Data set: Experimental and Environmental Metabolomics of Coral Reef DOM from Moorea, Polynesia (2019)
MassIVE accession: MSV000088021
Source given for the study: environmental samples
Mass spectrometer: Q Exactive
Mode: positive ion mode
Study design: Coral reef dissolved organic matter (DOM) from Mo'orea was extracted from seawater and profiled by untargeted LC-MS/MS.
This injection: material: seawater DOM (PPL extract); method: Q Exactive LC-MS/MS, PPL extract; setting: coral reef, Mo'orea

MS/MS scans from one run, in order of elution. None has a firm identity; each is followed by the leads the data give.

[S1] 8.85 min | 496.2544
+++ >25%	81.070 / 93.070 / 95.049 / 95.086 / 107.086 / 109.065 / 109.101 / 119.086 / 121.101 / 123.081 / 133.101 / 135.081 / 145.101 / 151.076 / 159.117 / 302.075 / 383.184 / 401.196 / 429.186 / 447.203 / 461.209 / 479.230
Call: Tentative composition C25H38NO9+.
Annotated peaks: m/z 479.230 C25H35O9+ (NH3 lost) | m/z 447.203 C24H31O8+ (CH7NO lost) | m/z 401.196 C23H29O6+ (C2H9NO3 lost) | m/z 159.117 C12H15+ | m/z 151.076 C9H11O2+ | m/z 145.101 C11H13+ | m/z 135.081 C9H11O+ | m/z 133.101 C10H13+ | m/z 123.081 C8H11O+ | m/z 121.101 C9H13+ | m/z 119.086 C9H11+ | m/z 109.101 C8H13+ | m/z 109.065 C7H9O+ | m/z 107.086 C8H11+ | m/z 95.086 C7H11+ | m/z 95.049 C6H7O+ | m/z 93.070 C7H9+ | m/z 81.070 C6H9+

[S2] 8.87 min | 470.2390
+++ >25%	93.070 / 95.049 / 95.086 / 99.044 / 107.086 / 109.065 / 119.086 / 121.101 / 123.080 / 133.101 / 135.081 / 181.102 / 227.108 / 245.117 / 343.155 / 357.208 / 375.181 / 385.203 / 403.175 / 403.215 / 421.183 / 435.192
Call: The ion is C23H36NO9+.
Annotated peaks: m/z 403.175 C22H27O7+ (CH9NO2 lost) | m/z 375.181 C21H27O6+ (C2H9NO3 lost) | m/z 343.155 C20H23O5+ | m/z 245.117 C15H17O3+ | m/z 227.108 C15H15O2+ | m/z 181.102 C14H13+ | m/z 135.081 C9H11O+ | m/z 133.101 C10H13+ | m/z 123.080 C8H11O+ | m/z 121.101 C9H13+ | m/z 119.086 C9H11+ | m/z 109.065 C7H9O+ | m/z 107.086 C8H11+ | m/z 99.044 C5H7O2+ | m/z 95.086 C7H11+ | m/z 95.049 C6H7O+ | m/z 93.070 C7H9+

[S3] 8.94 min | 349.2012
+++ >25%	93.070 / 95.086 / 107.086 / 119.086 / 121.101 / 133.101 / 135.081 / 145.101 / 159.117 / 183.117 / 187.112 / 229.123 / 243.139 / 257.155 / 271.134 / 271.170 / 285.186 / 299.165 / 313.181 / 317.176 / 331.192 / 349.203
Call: The ion is C20H29O5+.
Annotated peaks: m/z 349.203 C20H29O5+ (precursor) | m/z 317.176 C19H25O4+ (CH4O lost) | m/z 299.165 C19H23O3+ (CH6O2 lost) | m/z 271.170 C18H23O2+ (C2H6O3 lost) | m/z 257.155 C17H21O2+ (C3H8O3 lost) | m/z 243.139 C16H19O2+ | m/z 229.123 C15H17O2+ | m/z 187.112 C13H15O+ | m/z 183.117 C14H15+ | m/z 159.117 C12H15+ | m/z 145.101 C11H13+ | m/z 135.081 C9H11O+ | m/z 133.101 C10H13+ | m/z 121.101 C9H13+ | m/z 119.086 C9H11+ | m/z 107.086 C8H11+ | m/z 95.086 C7H11+ | m/z 93.070 C7H9+
Chance of each structure: 6% CC1=C(C(C)C)CC2(O)C3(C)CC(=O)OC4C(C)CCC3(O)C4(O)C12O as [M+H-H2O]+ | 6% Tricholomalide A, C=C1COC2C3C(=O)CC(C(C)C)C3(C)CC3OC(=O)CC3(C)C12O as [M+H]+ | 88% not listed

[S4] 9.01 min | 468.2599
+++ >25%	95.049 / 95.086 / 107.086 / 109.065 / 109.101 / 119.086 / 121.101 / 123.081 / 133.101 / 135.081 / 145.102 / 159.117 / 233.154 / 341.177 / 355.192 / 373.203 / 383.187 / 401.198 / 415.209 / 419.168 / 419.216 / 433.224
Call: Ion C24H38NO8+, likely [M+NH4]+ of C24H34O8; structure open.
Annotated peaks: m/z 401.198 C23H29O6+ (CH9NO2 lost) | m/z 383.187 C23H27O5+ (CH11NO3 lost) | m/z 233.154 C15H21O2+ | m/z 159.117 C12H15+ | m/z 145.102 C11H13+ | m/z 135.081 C9H11O+ | m/z 133.101 C10H13+ | m/z 123.081 C8H11O+ | m/z 121.101 C9H13+ | m/z 119.086 C9H11+ | m/z 109.101 C8H13+ | m/z 109.065 C7H9O+ | m/z 107.086 C8H11+ | m/z 95.086 C7H11+ | m/z 95.049 C6H7O+

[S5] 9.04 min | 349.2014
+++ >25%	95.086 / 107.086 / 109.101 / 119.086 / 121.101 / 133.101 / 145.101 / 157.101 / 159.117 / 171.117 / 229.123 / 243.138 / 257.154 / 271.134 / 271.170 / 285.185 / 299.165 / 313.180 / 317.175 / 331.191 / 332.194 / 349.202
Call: Ion C20H29O5+, likely [M+H]+ of C20H28O5; structure open.
Annotated peaks: m/z 349.202 C20H29O5+ (precursor) | m/z 331.191 C20H27O4+ (H2O lost) | m/z 317.175 C19H25O4+ (CH4O lost) | m/z 313.180 C20H25O3+ (2 H2O lost) | m/z 299.165 C19H23O3+ (CH6O2 lost) | m/z 285.185 C19H25O2+ (CH2O2 + H2O lost) | m/z 271.170 C18H23O2+ (C2H6O3 lost) | m/z 271.134 C17H19O3+ (C3H10O2 lost) | m/z 257.154 C17H21O2+ (C3H8O3 lost) | m/z 243.138 C16H19O2+ | m/z 229.123 C15H17O2+ | m/z 171.117 C13H15+ | m/z 159.117 C12H15+ | m/z 157.101 C12H13+ | m/z 145.101 C11H13+ | m/z 133.101 C10H13+ | m/z 121.101 C9H13+ | m/z 119.086 C9H11+ | m/z 109.101 C8H13+ | m/z 107.086 C8H11+ | m/z 95.086 C7H11+

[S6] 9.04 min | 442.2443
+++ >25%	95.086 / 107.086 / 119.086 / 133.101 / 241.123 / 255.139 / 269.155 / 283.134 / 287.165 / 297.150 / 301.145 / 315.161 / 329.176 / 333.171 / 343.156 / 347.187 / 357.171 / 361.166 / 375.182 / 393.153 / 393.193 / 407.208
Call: Ion C22H36NO8+, likely [M+NH4]+ of C22H32O8; structure open.
Annotated peaks: m/z 407.208 C22H31O7+ (H2O + NH3 lost) | m/z 375.182 C21H27O6+ (CH9NO2 lost) | m/z 361.166 C20H25O6+ (C2H11NO2 lost) | m/z 357.171 C21H25O5+ (CH11NO3 lost) | m/z 333.171 C19H25O5+ | m/z 241.123 C16H17O2+ | m/z 133.101 C10H13+ | m/z 119.086 C9H11+ | m/z 107.086 C8H11+ | m/z 95.086 C7H11+

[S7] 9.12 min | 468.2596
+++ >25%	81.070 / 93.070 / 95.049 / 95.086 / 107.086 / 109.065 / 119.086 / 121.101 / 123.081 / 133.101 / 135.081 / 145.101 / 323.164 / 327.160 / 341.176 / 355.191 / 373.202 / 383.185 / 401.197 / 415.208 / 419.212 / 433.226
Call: Ion C24H38NO8+, likely [M+NH4]+ of C24H34O8; structure open.
Annotated peaks: m/z 401.197 C23H29O6+ (CH9NO2 lost) | m/z 373.202 C22H29O5+ (C2H9NO3 lost) | m/z 355.191 C22H27O4+ | m/z 341.176 C21H25O4+ | m/z 323.164 C21H23O3+ | m/z 145.101 C11H13+ | m/z 135.081 C9H11O+ | m/z 133.101 C10H13+ | m/z 123.081 C8H11O+ | m/z 121.101 C9H13+ | m/z 119.086 C9H11+ | m/z 109.065 C7H9O+ | m/z 107.086 C8H11+ | m/z 95.086 C7H11+ | m/z 95.049 C6H7O+ | m/z 93.070 C7H9+ | m/z 81.070 C6H9+

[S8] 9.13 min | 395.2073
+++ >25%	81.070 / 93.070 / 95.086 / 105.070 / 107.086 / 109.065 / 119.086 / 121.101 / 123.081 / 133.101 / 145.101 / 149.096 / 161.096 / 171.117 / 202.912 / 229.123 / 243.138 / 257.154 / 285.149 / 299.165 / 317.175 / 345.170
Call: Ion C21H31O7+, likely [M+H]+ of C21H30O7; structure open.
Annotated peaks: m/z 345.170 C20H25O5+ (CH6O2 lost) | m/z 317.175 C19H25O4+ (C2H6O3 lost) | m/z 299.165 C19H23O3+ (C2H8O4 lost) | m/z 285.149 C18H21O3+ | m/z 257.154 C17H21O2+ | m/z 243.138 C16H19O2+ | m/z 229.123 C15H17O2+ | m/z 171.117 C13H15+ | m/z 161.096 C11H13O+ | m/z 149.096 C10H13O+ | m/z 145.101 C11H13+ | m/z 133.101 C10H13+ | m/z 123.081 C8H11O+ | m/z 121.101 C9H13+ | m/z 119.086 C9H11+ | m/z 109.065 C7H9O+ | m/z 107.086 C8H11+ | m/z 105.070 C8H9+ | m/z 95.086 C7H11+ | m/z 93.070 C7H9+ | m/z 81.070 C6H9+

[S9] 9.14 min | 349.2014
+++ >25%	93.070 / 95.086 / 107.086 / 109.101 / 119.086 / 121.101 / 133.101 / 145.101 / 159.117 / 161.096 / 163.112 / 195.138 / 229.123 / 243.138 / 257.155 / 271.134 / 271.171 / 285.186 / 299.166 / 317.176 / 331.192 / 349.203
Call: Ion C20H29O5+, likely [M+H]+ of C20H28O5; structure open.
Annotated peaks: m/z 349.203 C20H29O5+ (precursor) | m/z 285.186 C19H25O2+ (CH2O2 + H2O lost) | m/z 243.138 C16H19O2+ | m/z 229.123 C15H17O2+ | m/z 195.138 C12H19O2+ | m/z 163.112 C11H15O+ | m/z 161.096 C11H13O+ | m/z 159.117 C12H15+ | m/z 145.101 C11H13+ | m/z 133.101 C10H13+ | m/z 121.101 C9H13+ | m/z 119.086 C9H11+ | m/z 109.101 C8H13+ | m/z 107.086 C8H11+ | m/z 95.086 C7H11+ | m/z 93.070 C7H9+

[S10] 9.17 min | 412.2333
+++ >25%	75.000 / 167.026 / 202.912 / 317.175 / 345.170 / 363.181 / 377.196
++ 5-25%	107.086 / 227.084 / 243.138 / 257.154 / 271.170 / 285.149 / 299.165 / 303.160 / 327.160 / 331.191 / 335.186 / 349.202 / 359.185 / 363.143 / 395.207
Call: Ion C21H34NO7+, likely [M+NH4]+ of C21H30O7; structure open.
Annotated peaks: m/z 395.207 C21H31O7+ (NH3 lost) | m/z 377.196 C21H29O6+ (H2O + NH3 lost) | m/z 363.181 C20H27O6+ (CH7NO lost) | m/z 359.185 C21H27O5+ (2 H2O + NH3 lost) | m/z 349.202 C20H29O5+ (CH5NO2 lost) | m/z 345.170 C20H25O5+ (CH9NO2 lost) | m/z 335.186 C19H27O5+ (C2H7NO2 lost) | m/z 331.191 C20H27O4+ (CH7NO3 lost) | m/z 327.160 C20H23O4+ (CH11NO3 lost) | m/z 317.175 C19H25O4+ (C2H9NO3 lost) | m/z 303.160 C18H23O4+ | m/z 299.165 C19H23O3+ | m/z 285.149 C18H21O3+ | m/z 271.170 C18H23O2+ | m/z 107.086 C8H11+

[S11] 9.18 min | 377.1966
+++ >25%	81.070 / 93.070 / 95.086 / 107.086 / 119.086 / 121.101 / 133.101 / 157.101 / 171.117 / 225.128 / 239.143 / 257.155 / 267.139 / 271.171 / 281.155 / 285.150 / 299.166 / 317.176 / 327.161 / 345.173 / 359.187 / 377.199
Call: Ion C21H29O6+, likely [M+H]+ of C21H28O6; structure open.
Annotated peaks: m/z 377.199 C21H29O6+ (precursor) | m/z 327.161 C20H23O4+ (CH6O2 lost) | m/z 299.166 C19H23O3+ (C2H6O3 lost) | m/z 267.139 C18H19O2+ | m/z 257.155 C17H21O2+ | m/z 239.143 C17H19O+ | m/z 225.128 C16H17O+ | m/z 171.117 C13H15+ | m/z 157.101 C12H13+ | m/z 133.101 C10H13+ | m/z 121.101 C9H13+ | m/z 119.086 C9H11+ | m/z 107.086 C8H11+ | m/z 95.086 C7H11+ | m/z 93.070 C7H9+ | m/z 81.070 C6H9+

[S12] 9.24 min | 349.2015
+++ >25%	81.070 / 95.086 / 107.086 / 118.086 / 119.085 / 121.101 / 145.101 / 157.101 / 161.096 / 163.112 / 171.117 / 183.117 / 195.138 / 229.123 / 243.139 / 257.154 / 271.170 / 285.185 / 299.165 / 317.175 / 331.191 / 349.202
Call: Ion C20H29O5+, likely [M+H]+ of C20H28O5; structure open.
Annotated peaks: m/z 349.202 C20H29O5+ (precursor) | m/z 331.191 C20H27O4+ (H2O lost) | m/z 317.175 C19H25O4+ (CH4O lost) | m/z 299.165 C19H23O3+ (CH6O2 lost) | m/z 285.185 C19H25O2+ (CH2O2 + H2O lost) | m/z 271.170 C18H23O2+ (C2H6O3 lost) | m/z 257.154 C17H21O2+ (C3H8O3 lost) | m/z 243.139 C16H19O2+ | m/z 229.123 C15H17O2+ | m/z 195.138 C12H19O2+ | m/z 183.117 C14H15+ | m/z 171.117 C13H15+ | m/z 163.112 C11H15O+ | m/z 161.096 C11H13O+ | m/z 157.101 C12H13+ | m/z 145.101 C11H13+ | m/z 121.101 C9H13+ | m/z 119.085 C9H11+ | m/z 107.086 C8H11+ | m/z 95.086 C7H11+ | m/z 81.070 C6H9+

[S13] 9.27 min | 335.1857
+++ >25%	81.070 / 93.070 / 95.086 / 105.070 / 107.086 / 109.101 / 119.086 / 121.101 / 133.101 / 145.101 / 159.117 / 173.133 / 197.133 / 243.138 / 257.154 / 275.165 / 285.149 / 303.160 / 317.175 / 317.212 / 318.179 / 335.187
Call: The ion is C19H27O5+.
Annotated peaks: m/z 335.187 C19H27O5+ (precursor) | m/z 317.175 C19H25O4+ (H2O lost) | m/z 303.160 C18H23O4+ (CH4O lost) | m/z 285.149 C18H21O3+ (CH6O2 lost) | m/z 275.165 C17H23O3+ (C2H4O2 lost) | m/z 257.154 C17H21O2+ (C2H6O3 lost) | m/z 243.138 C16H19O2+ (C3H8O3 lost) | m/z 197.133 C15H17+ | m/z 173.133 C13H17+ | m/z 159.117 C12H15+ | m/z 145.101 C11H13+ | m/z 133.101 C10H13+ | m/z 121.101 C9H13+ | m/z 119.086 C9H11+ | m/z 109.101 C8H13+ | m/z 107.086 C8H11+ | m/z 105.070 C8H9+ | m/z 95.086 C7H11+ | m/z 93.070 C7H9+ | m/z 81.070 C6H9+

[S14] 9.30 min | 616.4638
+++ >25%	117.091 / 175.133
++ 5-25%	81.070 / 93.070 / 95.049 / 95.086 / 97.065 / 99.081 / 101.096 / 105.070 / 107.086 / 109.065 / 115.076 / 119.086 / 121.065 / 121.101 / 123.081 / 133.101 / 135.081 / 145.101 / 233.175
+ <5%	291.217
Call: Likely PPG (10), CC(O)COC(C)COC(C)COC(C)COC(C)COC(C)COC(C)COC(C)COC(C)COC(C)CO or a close isomer (C30H62O11, [M+NH4]+).
Annotated peaks: m/z 291.217 C15H31O5+ | m/z 233.175 C12H25O4+ | m/z 175.133 C9H19O3+ | m/z 145.101 C11H13+ | m/z 135.081 C9H11O+ | m/z 133.101 C10H13+ | m/z 123.081 C8H11O+ | m/z 121.101 C9H13+ | m/z 121.065 C8H9O+ | m/z 119.086 C9H11+ | m/z 117.091 C6H13O2+ | m/z 115.076 C6H11O2+ | m/z 109.065 C7H9O+ | m/z 107.086 C8H11+ | m/z 105.070 C8H9+ | m/z 101.096 C6H13O+ | m/z 99.081 C6H11O+ | m/z 97.065 C6H9O+ | m/z 95.086 C7H11+ | m/z 95.049 C6H7O+ | m/z 93.070 C7H9+ | m/z 81.070 C6H9+
Chance of each structure for C30H62O11 [M+NH4]+: 22% PPG (10), CC(O)COC(C)COC(C)COC(C)COC(C)COC(C)COC(C)COC(C)COC(C)COC(C)CO | 78% not listed

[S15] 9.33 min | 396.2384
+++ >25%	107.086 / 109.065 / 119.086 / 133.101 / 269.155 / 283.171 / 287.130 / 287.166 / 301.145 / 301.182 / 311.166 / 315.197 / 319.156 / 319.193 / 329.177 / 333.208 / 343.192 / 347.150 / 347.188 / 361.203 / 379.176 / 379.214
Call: Ion C21H34NO6+, likely [M+NH4]+ of C21H30O6; structure open.

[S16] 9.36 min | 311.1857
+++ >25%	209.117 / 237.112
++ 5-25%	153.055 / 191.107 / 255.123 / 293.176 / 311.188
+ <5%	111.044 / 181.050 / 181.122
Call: Ion C17H27O5+, likely [M+H]+ of C17H26O5; structure open.
Annotated peaks: m/z 311.188 C17H27O5+ (precursor) | m/z 293.176 C17H25O4+ (H2O lost) | m/z 255.123 C13H19O5+ (C4H8 lost) | m/z 237.112 C13H17O4+ (C4H10O lost) | m/z 209.117 C12H17O3+ | m/z 191.107 C12H15O2+ | m/z 181.050 C9H9O4+ | m/z 153.055 C8H9O3+ | m/z 111.044 C6H7O2+

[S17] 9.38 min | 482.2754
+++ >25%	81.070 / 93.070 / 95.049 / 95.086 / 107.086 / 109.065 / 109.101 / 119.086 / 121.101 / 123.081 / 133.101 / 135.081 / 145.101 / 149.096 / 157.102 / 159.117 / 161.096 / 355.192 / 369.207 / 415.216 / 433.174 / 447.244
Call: Ion C25H40NO8+, likely [M+NH4]+ of C25H36O8; structure open.
Annotated peaks: m/z 369.207 C23H29O4+ | m/z 355.192 C22H27O4+ | m/z 161.096 C11H13O+ | m/z 159.117 C12H15+ | m/z 157.102 C12H13+ | m/z 149.096 C10H13O+ | m/z 145.101 C11H13+ | m/z 135.081 C9H11O+ | m/z 133.101 C10H13+ | m/z 123.081 C8H11O+ | m/z 121.101 C9H13+ | m/z 119.086 C9H11+ | m/z 109.101 C8H13+ | m/z 109.065 C7H9O+ | m/z 107.086 C8H11+ | m/z 95.086 C7H11+ | m/z 95.049 C6H7O+ | m/z 93.070 C7H9+ | m/z 81.070 C6H9+
Chance of each structure for C25H36O8 [M+NH4]+: 9% fumigatonoid B, CC1C2C(=O)OC(C)(C2O)C23OOCC45CCC(=O)OC(C)(C)C4CCC(C)C5(CC12C)O3 | 5% fumigatonoid C, CC1C2C(=O)OC(C)(OC34OCC56CCC(=O)OC(C)(C)C5CCC(C)C6(CC13C)O4)C2O | 86% not listed

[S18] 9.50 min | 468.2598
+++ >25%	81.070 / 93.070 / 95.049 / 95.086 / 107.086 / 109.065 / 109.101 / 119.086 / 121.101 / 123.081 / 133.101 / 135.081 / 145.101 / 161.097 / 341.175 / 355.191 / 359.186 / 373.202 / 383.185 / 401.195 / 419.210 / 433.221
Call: Ion C24H38NO8+, likely [M+NH4]+ of C24H34O8; structure open.
Annotated peaks: m/z 383.185 C23H27O5+ (CH11NO3 lost) | m/z 373.202 C22H29O5+ (C2H9NO3 lost) | m/z 359.186 C21H27O5+ | m/z 355.191 C22H27O4+ | m/z 341.175 C21H25O4+ | m/z 161.097 C11H13O+ | m/z 145.101 C11H13+ | m/z 135.081 C9H11O+ | m/z 133.101 C10H13+ | m/z 123.081 C8H11O+ | m/z 121.101 C9H13+ | m/z 119.086 C9H11+ | m/z 109.101 C8H13+ | m/z 109.065 C7H9O+ | m/z 107.086 C8H11+ | m/z 95.086 C7H11+ | m/z 95.049 C6H7O+ | m/z 93.070 C7H9+ | m/z 81.070 C6H9+

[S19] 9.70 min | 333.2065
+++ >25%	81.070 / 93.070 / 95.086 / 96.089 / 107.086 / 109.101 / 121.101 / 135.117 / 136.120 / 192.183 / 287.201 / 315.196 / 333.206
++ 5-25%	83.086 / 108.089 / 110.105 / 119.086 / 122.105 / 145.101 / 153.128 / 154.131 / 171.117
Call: Ion C20H29O4+, likely [M+H]+ of C20H28O4; structure open.
Annotated peaks: m/z 333.206 C20H29O4+ (precursor) | m/z 315.196 C20H27O3+ (H2O lost) | m/z 287.201 C19H27O2+ (CH2O2 lost) | m/z 171.117 C13H15+ | m/z 153.128 C10H17O+ | m/z 145.101 C11H13+ | m/z 135.117 C10H15+ | m/z 121.101 C9H13+ | m/z 119.086 C9H11+ | m/z 109.101 C8H13+ | m/z 107.086 C8H11+ | m/z 95.086 C7H11+ | m/z 93.070 C7H9+ | m/z 83.086 C6H11+ | m/z 81.070 C6H9+

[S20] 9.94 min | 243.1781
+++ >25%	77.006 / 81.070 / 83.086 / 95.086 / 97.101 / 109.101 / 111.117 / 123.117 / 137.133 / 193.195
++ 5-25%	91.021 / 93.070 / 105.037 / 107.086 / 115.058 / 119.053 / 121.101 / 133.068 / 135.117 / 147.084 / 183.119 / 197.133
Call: Formula candidates: C14H27OS+, score 0.80. If C14H27OS+: assigned ions: 193.195 C14H25+, 147.084 C7H15OS+, 137.133 C10H17+, 135.117 C10H15+, 133.068 C6H13OS+, 123.117 C9H15+, 121.101 C9H13+, 119.053 C5H11OS+, 115.058 C6H11S+, 111.117 C8H15+, 109.101 C8H13+, 107.086 C8H11+, 105.037 C4H9OS+, 97.101 C7H13+, 95.086 C7H11+, 93.070 C7H9+, 91.021 C3H7OS+, 83.086 C6H11+, 81.070 C6H9+, 77.006 C2H5OS+.

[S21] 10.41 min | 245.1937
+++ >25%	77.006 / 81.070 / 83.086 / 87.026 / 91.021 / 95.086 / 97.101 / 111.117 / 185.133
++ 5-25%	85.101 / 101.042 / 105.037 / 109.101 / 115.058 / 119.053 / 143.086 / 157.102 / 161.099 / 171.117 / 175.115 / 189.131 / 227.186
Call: Formula candidates: C14H29OS+, score 0.64. The first would be C14H28OS as [M+H]+. If C14H29OS+: fragment formulas: 189.131 C10H21OS+, 175.115 C9H19OS+, 161.099 C8H17OS+, 119.053 C5H11OS+, 115.058 C6H11S+, 111.117 C8H15+, 109.101 C8H13+, 105.037 C4H9OS+, 101.042 C5H9S+, 97.101 C7H13+, 95.086 C7H11+, 91.021 C3H7OS+, 87.026 C4H7S+, 85.101 C6H13+, 83.086 C6H11+, 81.070 C6H9+, 77.006 C2H5OS+. Precursor loses C4H8 to 189.131.

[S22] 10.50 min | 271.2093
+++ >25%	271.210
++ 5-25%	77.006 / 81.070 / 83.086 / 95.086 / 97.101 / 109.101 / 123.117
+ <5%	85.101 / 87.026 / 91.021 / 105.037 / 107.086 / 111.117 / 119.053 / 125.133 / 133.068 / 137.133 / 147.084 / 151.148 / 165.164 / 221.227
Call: Ion C16H31OS+, likely [M+H]+ of C16H30OS; structure open.
Annotated peaks: m/z 271.210 C16H31OS+ (precursor) | m/z 221.227 C16H29+ (H2OS lost) | m/z 165.164 C12H21+ | m/z 151.148 C11H19+ | m/z 147.084 C7H15OS+ | m/z 137.133 C10H17+ | m/z 133.068 C6H13OS+ | m/z 125.133 C9H17+ | m/z 123.117 C9H15+ | m/z 119.053 C5H11OS+ | m/z 111.117 C8H15+ | m/z 109.101 C8H13+ | m/z 107.086 C8H11+ | m/z 105.037 C4H9OS+ | m/z 97.101 C7H13+ | m/z 95.086 C7H11+ | m/z 91.021 C3H7OS+ | m/z 87.026 C4H7S+ | m/z 85.101 C6H13+ | m/z 83.086 C6H11+ | m/z 81.070 C6H9+ | m/z 77.006 C2H5OS+
